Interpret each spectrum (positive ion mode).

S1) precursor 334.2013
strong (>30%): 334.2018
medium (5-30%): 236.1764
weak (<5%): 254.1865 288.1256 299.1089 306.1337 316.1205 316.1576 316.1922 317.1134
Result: Not annotated. Retention 184 s.

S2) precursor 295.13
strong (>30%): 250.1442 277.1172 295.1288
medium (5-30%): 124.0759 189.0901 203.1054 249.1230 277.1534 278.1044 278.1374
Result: Fragments with one fitting formula: 124.0759 C7H10NO+. Retention 185 s.

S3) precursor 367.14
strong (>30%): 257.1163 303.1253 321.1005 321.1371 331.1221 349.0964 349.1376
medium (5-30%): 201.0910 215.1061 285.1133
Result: Unassigned. Retention 185 s.

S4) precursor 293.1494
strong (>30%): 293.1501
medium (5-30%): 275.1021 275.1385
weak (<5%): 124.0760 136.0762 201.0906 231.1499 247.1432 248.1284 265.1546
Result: Fragments with one fitting formula: 136.0762 C8H10NO+, 124.0760 C7H10NO+. Often a marker: 136.0762 (tyrosine immonium); isomers are possible. Retention 186 s.

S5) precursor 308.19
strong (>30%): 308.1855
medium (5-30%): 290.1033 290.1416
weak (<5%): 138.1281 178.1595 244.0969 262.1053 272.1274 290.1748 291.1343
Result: Fragments with one fitting formula: 138.1281 C9H16N+. Retention 186 s.

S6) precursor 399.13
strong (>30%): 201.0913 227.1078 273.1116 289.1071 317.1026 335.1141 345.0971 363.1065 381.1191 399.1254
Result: Reads as calcium adduct ion (CaC15H28O8Na+). Estimated probability 0.84. Retention 187 s.

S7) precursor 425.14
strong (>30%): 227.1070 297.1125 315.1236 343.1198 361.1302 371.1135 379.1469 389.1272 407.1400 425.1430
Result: Reads as calcium adduct ion (CaC15H31NO8S+). Estimated probability 0.70. Retention 187 s.

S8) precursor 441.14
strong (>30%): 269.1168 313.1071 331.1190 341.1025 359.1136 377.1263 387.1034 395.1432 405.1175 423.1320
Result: Not annotated. Retention 188 s.

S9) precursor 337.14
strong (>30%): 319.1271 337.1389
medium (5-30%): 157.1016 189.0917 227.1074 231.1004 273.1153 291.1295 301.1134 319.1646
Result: No confident match or formula. Retention 188 s.

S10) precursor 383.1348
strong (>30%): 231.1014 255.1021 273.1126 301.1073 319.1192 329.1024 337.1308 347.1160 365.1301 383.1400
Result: Not annotated. Retention 189 s.

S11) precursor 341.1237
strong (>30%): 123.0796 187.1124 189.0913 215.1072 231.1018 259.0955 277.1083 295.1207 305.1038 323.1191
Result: No confident match or formula. Retention 190 s.

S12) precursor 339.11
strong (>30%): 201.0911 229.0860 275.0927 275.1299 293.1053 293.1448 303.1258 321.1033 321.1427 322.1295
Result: Reads as calcium adduct ion (CaC14H20N4O2Na+). Estimated probability 0.54. Retention 191 s.

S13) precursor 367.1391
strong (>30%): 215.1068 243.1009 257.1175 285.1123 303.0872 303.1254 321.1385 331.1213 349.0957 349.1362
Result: Unknown. Retention 191 s.

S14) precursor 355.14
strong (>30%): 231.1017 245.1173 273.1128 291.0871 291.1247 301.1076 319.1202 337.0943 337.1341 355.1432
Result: No annotation. Retention 192 s.

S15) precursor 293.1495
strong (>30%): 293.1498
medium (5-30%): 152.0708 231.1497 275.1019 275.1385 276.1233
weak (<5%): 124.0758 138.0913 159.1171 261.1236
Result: Fragments with one fitting formula: 159.1171 C12H15+, 152.0708 C8H10NO2+, 138.0913 C8H12NO+, 124.0758 C7H10NO+. Retention 193 s.

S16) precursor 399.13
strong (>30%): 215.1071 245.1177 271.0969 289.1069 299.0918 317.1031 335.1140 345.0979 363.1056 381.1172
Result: Reads as calcium adduct ion (CaC15H28O8Na+). Estimated probability 0.84. Retention 193 s.

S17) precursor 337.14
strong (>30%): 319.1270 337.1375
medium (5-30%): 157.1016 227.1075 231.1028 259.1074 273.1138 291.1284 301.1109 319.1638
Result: Not annotated. Retention 195 s.

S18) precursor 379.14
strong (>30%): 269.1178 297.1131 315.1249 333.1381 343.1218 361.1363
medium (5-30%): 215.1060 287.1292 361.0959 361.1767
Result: Not annotated. Retention 195 s.

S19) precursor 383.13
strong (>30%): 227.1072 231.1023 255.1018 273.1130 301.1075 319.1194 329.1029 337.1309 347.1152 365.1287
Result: Reads as calcium adduct ion (CaC18H28O4Cl+). Estimated probability 0.62. Retention 196 s.

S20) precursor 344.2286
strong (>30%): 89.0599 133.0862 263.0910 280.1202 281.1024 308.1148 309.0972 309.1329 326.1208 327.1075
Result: Fragments with one fitting formula: 133.0862 C6H13O3+, 89.0599 C4H9O2+. Often a marker: 133.0862 (polyethylene glycol unit), 89.0599 (polyethylene glycol unit); isomers are possible. Retention 197 s.

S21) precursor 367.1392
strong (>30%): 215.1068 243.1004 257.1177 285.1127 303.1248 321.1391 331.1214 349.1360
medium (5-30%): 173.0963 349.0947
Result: No confident match or formula. Retention 197 s.

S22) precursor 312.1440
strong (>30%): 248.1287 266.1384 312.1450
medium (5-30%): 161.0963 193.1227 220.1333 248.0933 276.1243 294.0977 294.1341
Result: Unknown. Retention 197 s.

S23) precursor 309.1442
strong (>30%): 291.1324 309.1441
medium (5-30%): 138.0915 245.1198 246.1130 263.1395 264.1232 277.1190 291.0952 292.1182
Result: Fragments with one fitting formula: 138.0915 C8H12NO+. Retention 198 s.

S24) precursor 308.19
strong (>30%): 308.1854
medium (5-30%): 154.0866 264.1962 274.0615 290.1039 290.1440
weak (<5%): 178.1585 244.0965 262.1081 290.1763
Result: Unknown. Retention 200 s.

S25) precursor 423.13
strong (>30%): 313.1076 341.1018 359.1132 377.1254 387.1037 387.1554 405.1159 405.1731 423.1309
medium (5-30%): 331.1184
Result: Reads as metal adduct ion. Estimated probability 0.65. Retention 200 s.

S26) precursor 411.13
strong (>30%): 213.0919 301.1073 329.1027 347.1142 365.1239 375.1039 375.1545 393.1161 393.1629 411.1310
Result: No confident match or formula. Retention 200 s.

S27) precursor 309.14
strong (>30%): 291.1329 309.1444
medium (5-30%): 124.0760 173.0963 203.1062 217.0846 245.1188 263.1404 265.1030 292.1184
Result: Reads as calcium adduct ion (CaC10H27N3O3S+). Estimated probability 0.53. Retention 204 s.

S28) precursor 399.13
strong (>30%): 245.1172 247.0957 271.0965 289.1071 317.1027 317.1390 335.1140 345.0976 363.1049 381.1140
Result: Reads as calcium adduct ion (CaC15H28O8Na+). Estimated probability 0.84. Retention 206 s.

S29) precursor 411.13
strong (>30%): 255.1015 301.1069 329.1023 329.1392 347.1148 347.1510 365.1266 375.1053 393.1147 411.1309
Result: Unassigned. Retention 207 s.

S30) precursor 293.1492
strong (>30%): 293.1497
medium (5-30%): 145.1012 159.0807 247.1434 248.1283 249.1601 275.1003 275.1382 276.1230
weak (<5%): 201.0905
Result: Unassigned. Retention 207 s.

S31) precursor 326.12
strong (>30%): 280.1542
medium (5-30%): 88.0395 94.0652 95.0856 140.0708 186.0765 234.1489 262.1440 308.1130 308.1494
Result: Reads as metal adduct ion. Estimated probability 0.55. Retention 207 s.

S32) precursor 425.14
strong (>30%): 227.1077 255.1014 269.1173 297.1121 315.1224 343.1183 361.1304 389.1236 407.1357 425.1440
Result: Reads as calcium adduct ion (CaC15H31NO8S+). Estimated probability 0.70. Retention 207 s.

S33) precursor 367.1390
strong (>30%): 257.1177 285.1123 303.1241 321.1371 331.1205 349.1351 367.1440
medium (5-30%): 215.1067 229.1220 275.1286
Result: No confident match or formula. Retention 208 s.

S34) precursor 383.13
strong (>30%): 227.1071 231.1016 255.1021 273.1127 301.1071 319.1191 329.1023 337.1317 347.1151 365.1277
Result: Reads as calcium adduct ion (CaC18H28O4Cl+). Estimated probability 0.62. Retention 208 s.

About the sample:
Source given for the study: environmental samples
Acquired on: Q Exactive
Run details: extract: PPL solid-phase extraction, methanol elution; latitude and longitude as deposited: 34.85 N, 121.43 W; method: C18 reverse phase, positive ESI, Q Exactive; material: seawater dissolved organic matter
Dataset: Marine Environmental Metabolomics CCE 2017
